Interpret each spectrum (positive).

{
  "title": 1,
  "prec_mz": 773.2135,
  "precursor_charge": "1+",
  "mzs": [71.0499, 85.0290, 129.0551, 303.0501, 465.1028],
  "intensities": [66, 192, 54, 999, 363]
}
C33H41O21+; most likely C33H40O21 as [M+H]+. No structure assigned. Likely class: Flavonoids. (p = 1.00). Observed at 4.0 min.
Candidates for C33H40O21 [M+H]+, with the chance of each: CC1OC(OC2C(Oc3c(-c4ccc(O)c(O)c4)oc4cc(OC5OC(CO)C(O)C(O)C5O)cc(O)c4c3=O)OC(CO)C(O)C2O)C(O)C(O)C1O (0.08) | CC1OC(OCC2OC(Oc3c(-c4ccc(O)cc4)oc4cc(O)c(OC5OC(CO)C(O)C(O)C5O)c(O)c4c3=O)C(O)C(O)C2O)C(O)C(O)C1O (0.04) | CC1OC(OCC2OC(Oc3cc(O)c4c(=O)c(OC5OC(CO)C(O)C(O)C5O)c(-c5ccc(O)c(O)c5)oc4c3)C(O)C(O)C2O)C(O)C(O)C1O (0.03) | none of these (0.85)
Fragment ions: 71.0499 C4H7O+ | 85.0290 C4H5O2+ | 129.0551 C6H9O3+ | 303.0501 C15H11O7+ | 465.1028 C21H21O12+

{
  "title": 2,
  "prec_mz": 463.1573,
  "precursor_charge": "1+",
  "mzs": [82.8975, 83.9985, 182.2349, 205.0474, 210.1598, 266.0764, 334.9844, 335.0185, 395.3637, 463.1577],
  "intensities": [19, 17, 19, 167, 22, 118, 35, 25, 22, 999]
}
Tentatively COc1cc(C(O)C(CO)Oc2c(OC)cc(C(O)C(O)CO)cc2OC)ccc1O or a related isomer (C21H28O10, [M+Na]+). (p = 0.51). Observed at 3.4 min.
Candidates for C21H28O10 [M+Na]+, with the chance of each: COc1cc(C(O)C(CO)Oc2c(OC)cc(C(O)C(O)CO)cc2OC)ccc1O (0.29) | none of these (0.71)
Fragment ions: 205.0474 C9H10NaO4+ | 266.0764 C11H15NaO6+• | 463.1577 precursor

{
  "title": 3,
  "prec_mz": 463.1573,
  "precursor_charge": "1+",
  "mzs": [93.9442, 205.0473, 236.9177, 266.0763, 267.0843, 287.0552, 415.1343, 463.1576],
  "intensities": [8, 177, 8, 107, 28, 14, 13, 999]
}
Tentatively COc1cc(C(O)C(CO)Oc2c(OC)cc(C(O)C(O)CO)cc2OC)ccc1O (C21H28O10, [M+Na]+). (p = 0.60). Observed at 3.5 min.
Candidates for C21H28O10 [M+Na]+, with the chance of each: COc1cc(C(O)C(CO)Oc2c(OC)cc(C(O)C(O)CO)cc2OC)ccc1O (0.60) | none of these (0.40)
Fragment ions: 205.0473 C9H10NaO4+ | 266.0763 C11H15NaO6+• | 267.0843 C11H16NaO6+ | 463.1576 precursor

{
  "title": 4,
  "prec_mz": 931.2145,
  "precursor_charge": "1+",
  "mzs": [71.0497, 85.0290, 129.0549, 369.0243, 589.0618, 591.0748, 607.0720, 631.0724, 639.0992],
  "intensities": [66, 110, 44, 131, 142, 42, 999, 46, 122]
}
Best ion formula, uncertain: C40H44NaO24+. This ion alone may not settle the call. (p = 0.66). Observed at 4.2 min.
Fragment ions: 71.0497 C4H7O+ | 85.0290 C4H5O2+ | 129.0549 C6H9O3+ | 589.0618 C27H18NaO14+ | 631.0724 C29H20NaO15+

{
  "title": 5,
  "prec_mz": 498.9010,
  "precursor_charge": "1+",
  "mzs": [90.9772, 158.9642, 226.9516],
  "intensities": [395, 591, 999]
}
Reads as salt cluster ion (C7H3O10F6Na6+). (p = 0.96). Observed at 1.8 min.

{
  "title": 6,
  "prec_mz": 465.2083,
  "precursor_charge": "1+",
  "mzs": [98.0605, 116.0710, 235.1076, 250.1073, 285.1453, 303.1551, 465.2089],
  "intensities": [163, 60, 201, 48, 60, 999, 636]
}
Tentatively COC1=C(NC(CCC(N)=O)COC2OC(CO)C(O)C(O)C2O)CC(O)(CO)CC1=O or a related isomer (C19H32N2O11, [M+H]+). (p = 0.51). Observed at 2.0 min.
Candidates for C19H32N2O11 [M+H]+, with the chance of each: COC1=C(NC(CCC(N)=O)COC2OC(CO)C(O)C(O)C2O)CC(O)(CO)CC1=O (0.38) | COC1=C(NC(CCC(N)=O)COC2C(CO)OC(O)C(O)C2O)CC(O)(CO)CC1=O (0.18) | COC1=C(NC(CO)CCC(N)=O)CC(CO)(OC2C(CO)OC(O)C(O)C2O)CC1=O (0.03) | none of these (0.41)
Fragment ions: 98.0605 C5H8NO+ | 116.0710 C5H10NO2+ | 235.1076 C12H15N2O3+ | 250.1073 C13H16NO4+ | 285.1453 C13H21N2O5+ | 303.1551 C13H23N2O6+ | 465.2089 precursor

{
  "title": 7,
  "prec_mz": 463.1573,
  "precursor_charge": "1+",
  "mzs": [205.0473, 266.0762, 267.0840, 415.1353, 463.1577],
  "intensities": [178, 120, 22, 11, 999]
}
Tentatively COc1cc(C(O)C(CO)Oc2c(OC)cc(C(O)C(O)CO)cc2OC)ccc1O (C21H28O10, [M+Na]+). (p = 0.61). Observed at 3.6 min.
Candidates for C21H28O10 [M+Na]+, with the chance of each: COc1cc(C(O)C(CO)Oc2c(OC)cc(C(O)C(O)CO)cc2OC)ccc1O (0.61) | none of these (0.39)
Fragment ions: 205.0473 C9H10NaO4+ | 266.0762 C11H15NaO6+• | 267.0840 C11H16NaO6+ | 415.1353 C20H24NaO8+ | 463.1577 precursor

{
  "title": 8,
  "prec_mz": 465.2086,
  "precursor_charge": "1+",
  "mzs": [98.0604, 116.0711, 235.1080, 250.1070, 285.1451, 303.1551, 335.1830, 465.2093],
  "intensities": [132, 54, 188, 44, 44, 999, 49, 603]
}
Tentatively COC1=C(NC(CCC(N)=O)COC2OC(CO)C(O)C(O)C2O)CC(O)(CO)CC1=O or a related isomer (C19H32N2O11, [M+H]+). (p = 0.51). Observed at 2.0 min.
Candidates for C19H32N2O11 [M+H]+, with the chance of each: COC1=C(NC(CCC(N)=O)COC2OC(CO)C(O)C(O)C2O)CC(O)(CO)CC1=O (0.38) | COC1=C(NC(CCC(N)=O)COC2C(CO)OC(O)C(O)C2O)CC(O)(CO)CC1=O (0.18) | COC1=C(NC(CO)CCC(N)=O)CC(CO)(OC2C(CO)OC(O)C(O)C2O)CC1=O (0.03) | none of these (0.41)
Fragment ions: 98.0604 C5H8NO+ | 116.0711 C5H10NO2+ | 235.1080 C12H15N2O3+ | 250.1070 C13H16NO4+ | 285.1451 C13H21N2O5+ | 303.1551 C13H23N2O6+ | 335.1830 C14H27N2O7+ | 465.2093 precursor

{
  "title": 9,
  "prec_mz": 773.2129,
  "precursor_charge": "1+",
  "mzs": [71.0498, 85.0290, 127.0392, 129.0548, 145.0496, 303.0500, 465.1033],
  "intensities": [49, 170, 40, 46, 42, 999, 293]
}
C33H41O21+; most likely C33H40O21 as [M+H]+. No structure assigned. Likely class: Flavonoids. (p = 0.99). Observed at 4.1 min.
Candidates for C33H40O21 [M+H]+, with the chance of each: CC1OC(OC2C(Oc3c(-c4ccc(O)c(O)c4)oc4cc(OC5OC(CO)C(O)C(O)C5O)cc(O)c4c3=O)OC(CO)C(O)C2O)C(O)C(O)C1O (0.08) | CC1OC(OCC2OC(Oc3c(-c4ccc(O)cc4)oc4cc(O)c(OC5OC(CO)C(O)C(O)C5O)c(O)c4c3=O)C(O)C(O)C2O)C(O)C(O)C1O (0.04) | CC1OC(OCC2OC(Oc3cc(O)c4c(=O)c(OC5OC(CO)C(O)C(O)C5O)c(-c5ccc(O)c(O)c5)oc4c3)C(O)C(O)C2O)C(O)C(O)C1O (0.03) | none of these (0.85)
Fragment ions: 71.0498 C4H7O+ | 85.0290 C4H5O2+ | 127.0392 C6H7O3+ | 129.0548 C6H9O3+ | 145.0496 C6H9O4+ | 303.0500 C15H11O7+ | 465.1033 C21H21O12+

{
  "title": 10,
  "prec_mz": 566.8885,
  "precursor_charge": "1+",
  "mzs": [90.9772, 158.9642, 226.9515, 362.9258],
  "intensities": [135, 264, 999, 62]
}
Reads as inorganic or metal-containing ion. (p = 0.80). Observed at 1.8 min.

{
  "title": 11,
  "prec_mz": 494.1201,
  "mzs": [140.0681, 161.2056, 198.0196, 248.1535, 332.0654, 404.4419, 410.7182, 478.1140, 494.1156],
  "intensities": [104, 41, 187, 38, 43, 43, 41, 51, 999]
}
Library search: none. Ranked ion formulas (unconfirmed): C27H21NNaO7+ (58% of fragment height). Observed at 1.9 min.

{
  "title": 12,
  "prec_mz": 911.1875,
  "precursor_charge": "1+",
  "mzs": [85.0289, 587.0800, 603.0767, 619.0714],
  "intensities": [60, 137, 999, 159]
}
C42H39O23+; most likely C42H38O23 as [M+H]+. No structure assigned. Likely class: Flavonoids. (p = 0.72). Observed at 3.9 min.
Candidates for C42H38O23 [M+H]+, with the chance of each: CC1OC(Oc2c(-c3cc(O)c(O)c(O)c3)oc3cc(Oc4cc(O)c5c(=O)c(OC6OC(C)C(O)C(O)C6O)c(-c6cc(O)c(O)c(O)c6)oc5c4)cc(O)c3c2=O)C(O)C(O)C1O (0.05) | O=c1c(OC2OC(CO)C(O)C(O)C2O)c(-c2ccc(O)c(Oc3cc(-c4oc5cc(O)cc(O)c5c(=O)c4OC4OC(CO)C(O)C(O)C4O)ccc3O)c2)oc2cc(O)cc(O)c12 (0.03) | CC1OC(OCC2OC(Oc3c(-c4ccc(O)c(O)c4)oc4c(C56OC5(c5ccc(O)c(O)c5)Oc5cc(O)cc(O)c5C6=O)c(O)cc(O)c4c3=O)C(O)C(O)C2O)C(O)C(O)C1O (in silico) (0.03) | none of these (0.89)
Fragment ions: 85.0289 C4H5O2+ | 587.0800 C30H19O13+ | 603.0767 C30H19O14+ | 619.0714 C30H19O15+

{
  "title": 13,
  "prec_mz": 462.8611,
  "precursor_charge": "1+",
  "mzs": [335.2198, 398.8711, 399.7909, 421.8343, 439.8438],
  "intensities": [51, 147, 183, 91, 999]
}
Reads as inorganic or metal-containing ion. (p = 0.80). Observed at 1.2 min.

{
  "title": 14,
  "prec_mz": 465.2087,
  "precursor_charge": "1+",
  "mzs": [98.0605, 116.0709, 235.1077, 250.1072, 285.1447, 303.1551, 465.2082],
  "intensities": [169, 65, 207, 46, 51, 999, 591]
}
Tentatively COC1=C(NC(CCC(N)=O)COC2OC(CO)C(O)C(O)C2O)CC(O)(CO)CC1=O or a related isomer (C19H32N2O11, [M+H]+). (p = 0.51). Observed at 1.9 min.
Candidates for C19H32N2O11 [M+H]+, with the chance of each: COC1=C(NC(CCC(N)=O)COC2OC(CO)C(O)C(O)C2O)CC(O)(CO)CC1=O (0.38) | COC1=C(NC(CCC(N)=O)COC2C(CO)OC(O)C(O)C2O)CC(O)(CO)CC1=O (0.18) | COC1=C(NC(CO)CCC(N)=O)CC(CO)(OC2C(CO)OC(O)C(O)C2O)CC1=O (0.03) | none of these (0.41)
Fragment ions: 98.0605 C5H8NO+ | 116.0709 C5H10NO2+ | 235.1077 C12H15N2O3+ | 250.1072 C13H16NO4+ | 285.1447 C13H21N2O5+ | 303.1551 C13H23N2O6+ | 465.2082 precursor

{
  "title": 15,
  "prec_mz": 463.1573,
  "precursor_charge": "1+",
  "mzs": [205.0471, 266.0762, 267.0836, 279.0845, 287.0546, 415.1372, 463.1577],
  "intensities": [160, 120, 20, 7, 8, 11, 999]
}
Tentatively COc1cc(C(O)C(CO)Oc2c(OC)cc(C(O)C(O)CO)cc2OC)ccc1O (C21H28O10, [M+Na]+). (p = 0.61). Observed at 3.6 min.
Candidates for C21H28O10 [M+Na]+, with the chance of each: COc1cc(C(O)C(CO)Oc2c(OC)cc(C(O)C(O)CO)cc2OC)ccc1O (0.61) | none of these (0.39)
Fragment ions: 205.0471 C9H10NaO4+ | 266.0762 C11H15NaO6+• | 267.0836 C11H16NaO6+ | 279.0845 C12H16NaO6+ | 415.1372 C20H24NaO8+ | 463.1577 precursor

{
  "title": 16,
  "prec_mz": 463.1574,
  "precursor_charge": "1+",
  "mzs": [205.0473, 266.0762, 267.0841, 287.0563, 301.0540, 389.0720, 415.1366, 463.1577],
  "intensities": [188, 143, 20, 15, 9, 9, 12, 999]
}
Tentatively COc1cc(C(O)C(CO)Oc2c(OC)cc(C(O)C(O)CO)cc2OC)ccc1O (C21H28O10, [M+Na]+). (p = 0.60). Observed at 3.6 min.
Candidates for C21H28O10 [M+Na]+, with the chance of each: COc1cc(C(O)C(CO)Oc2c(OC)cc(C(O)C(O)CO)cc2OC)ccc1O (0.60) | none of these (0.40)
Fragment ions: 205.0473 C9H10NaO4+ | 266.0762 C11H15NaO6+• | 267.0841 C11H16NaO6+ | 301.0540 C10H14NaO9+ | 415.1366 C20H24NaO8+ | 463.1577 precursor

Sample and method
Organism or sample type: Quercus velutina
Mass spectrometer: Orbitrap Fusion
Setting: botanical garden, adult live plants
Material: stem
Data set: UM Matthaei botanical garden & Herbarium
